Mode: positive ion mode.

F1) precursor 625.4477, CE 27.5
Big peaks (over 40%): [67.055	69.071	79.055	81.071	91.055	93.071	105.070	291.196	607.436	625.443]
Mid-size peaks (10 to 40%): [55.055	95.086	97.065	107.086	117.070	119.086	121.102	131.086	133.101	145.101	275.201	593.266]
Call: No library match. No formula scored well. Low-mass fragments fit 145.101 C11H13+, 133.101 C10H13+, 131.086 C10H11+, 121.102 C9H13+, 119.086 C9H11+, 117.070 C9H9+, 107.086 C8H11+, 105.070 C8H9+, 97.065 C6H9O+, 95.086 C7H11+, 93.071 C7H9+, 91.055 C7H7+, 81.071 C6H9+, 79.055 C6H7+. Possible markers: 91.055 (benzyl or tropylium).

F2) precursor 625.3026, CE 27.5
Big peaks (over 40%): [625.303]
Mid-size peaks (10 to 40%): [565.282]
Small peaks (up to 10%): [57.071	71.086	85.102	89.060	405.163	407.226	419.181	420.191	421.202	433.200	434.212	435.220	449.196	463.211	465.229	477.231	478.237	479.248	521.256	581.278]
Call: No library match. Formula candidates: C36H41N4O6+ (score 0.17, explains 86%). Mass differences fit C2H4O2 to 565.282. Low-mass fragments fit 89.060 C4H9O2+, 85.102 C6H13+.

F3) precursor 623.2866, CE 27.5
Big peaks (over 40%): [623.287 [precursor]]
Mid-size peaks (10 to 40%): [563.266 [C34H35N4O4+ loss of C2H4O2]]
Small peaks (up to 10%): [67.055 [C5H7+]	81.034 [C5H5O+]	91.055 [C7H7+]	223.123 [C15H15N2+]	224.132	419.225 [C28H27N4+]	431.179 [C34H23+]	433.202	445.201 [C28H29O5+]	446.212 [C31H28NO2+]	447.226 [C22H31N4O6+]	459.224 [C23H31N4O6+]	461.191	475.210	476.221	477.229 [C30H29N4O2+]	533.260	545.252	591.256	605.239]
Call: Tentative composition C36H39N4O6+. (p = 0.63).

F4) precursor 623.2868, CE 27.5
Big peaks (over 40%): [623.287 [precursor]]
Mid-size peaks (10 to 40%): [563.266 [C34H35N4O4+ loss of C2H4O2]]
Small peaks (up to 10%): [405.215	419.177 [C28H23N2O2+]	419.228	421.242 [C30H31NO+•]	431.178	433.199 [C25H27N3O4+•]	445.202	447.226 [C22H31N4O6+]	449.235 [C29H29N4O+]	459.219 [C30H27N4O+]	461.198	463.212 [C28H31O6+]	476.221	477.230 [C30H29N4O2+]	489.232	533.258	535.276	545.255 [C34H33N4O3+ loss of C2H6O3]	605.277 [C36H37N4O5+ loss of H2O]	606.284 [C36H38N4O5+•]]
Call: Ion C36H39N4O6+, likely [M+H]+ of C36H38N4O6; structure open. (p = 0.80).
Possible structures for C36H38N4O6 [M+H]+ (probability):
C=Cc1c(C)c2cc3nc(cc4nc(cc5[nH]c(cc1[nH]2)c(C)c5CCC(=O)O)C(CCC(=O)O)=C4C)C(C)=C3C(C)OC(C)=O, p=0.14
CCC1=C(C)C(=O)NC1=Cc1[nH]c(C#CC#Cc2[nH]c(C=C3NC(=O)C(C)=C3CC)c(C)c2CCC(=O)O)c(CCC(=O)O)c1C, p=0.08
C=Cc1c(C)c2cc3nc(cc4nc(cc5[nH]c(cc1[nH]2)c(C)c5C(C)OC(C)=O)C(C)=C4CCC(=O)O)C(CCC(=O)O)=C3C, p=0.07
CC1=C(CCC(=O)O)c2cc3nc(cc4[nH]c(cc5[nH]c(cc1n2)c(C)c5C(C)C=O)c(C)c4C(C)C=O)C(C)=C3CCC(=O)O, p=0.05
other, p=0.66

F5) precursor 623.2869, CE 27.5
Big peaks (over 40%): [623.287 [precursor]]
Mid-size peaks (10 to 40%): [519.240 [C32H31N4O3+]	563.266 [C34H35N4O4+ loss of C2H4O2]]
Small peaks (up to 10%): [389.177	391.193 [C26H23N4+]	403.194 [C29H25NO+•]	404.202 [C29H26NO+]	405.208	417.166 [C33H21+]	418.173 [C33H22+•]	419.183 [C24H25N3O4+•]	431.183	432.194	433.202	445.205 [C31H27NO2+•]	459.223	461.193	463.214 [C29H27N4O2+]	475.211	476.220	477.236	579.261 [C34H35N4O5+ loss of C2H4O]]
Call: Tentative composition C36H39N4O6+. (p = 0.51).

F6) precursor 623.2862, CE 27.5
Big peaks (over 40%): [623.286 [precursor]]
Small peaks (up to 10%): [391.191	403.194	405.210 [C29H27NO+•]	419.229 [C21H31N4O5+]	431.179 [C34H23+]	433.202	443.178 [C30H23N2O2+]	444.190	445.199 [C26H27N3O4+•]	446.212 [C31H28NO2+]	447.221 [C31H29NO2+•]	458.209 [C27H28N3O4+]	459.217 [C29H31O5+]	460.230	463.214	477.228	518.231 [C29H32N3O6+]	533.256 [C33H33N4O3+ loss of C3H6O3]	545.256 [C34H33N4O3+ loss of C2H6O3]	563.264 [C34H35N4O4+ loss of C2H4O2]	605.276 [C36H37N4O5+ loss of H2O]]
Call: Tentative composition C36H39N4O6+. (p = 0.63).

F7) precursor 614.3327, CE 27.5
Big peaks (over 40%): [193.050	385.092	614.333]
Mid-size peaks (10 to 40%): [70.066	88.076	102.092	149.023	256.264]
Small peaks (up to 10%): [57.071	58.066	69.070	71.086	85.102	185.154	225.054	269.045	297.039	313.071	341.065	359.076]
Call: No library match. Formula candidates: C34H48NO9+ (score 0.86, explains 80%). Under C34H48NO9+: peaks explained: 385.092 C20H17O8+, 359.076 C18H15O8+, 341.065 C18H13O7+, 313.071 C17H13O6+, 256.264 C16H34NO+, 193.050 C10H9O4+, 149.023 C8H5O3+, 102.092 C5H12NO+, 88.076 C4H10NO+, 71.086 C5H11+, 70.066 C4H8N+, 57.071 C4H9+.

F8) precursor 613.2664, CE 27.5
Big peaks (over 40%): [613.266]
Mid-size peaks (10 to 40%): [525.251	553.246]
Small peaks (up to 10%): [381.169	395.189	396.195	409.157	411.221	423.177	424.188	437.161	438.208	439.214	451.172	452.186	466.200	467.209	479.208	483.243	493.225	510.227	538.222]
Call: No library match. No formula scored well. Mass differences fit C2H4O2 to 553.246, C6H10O4 to 467.209.
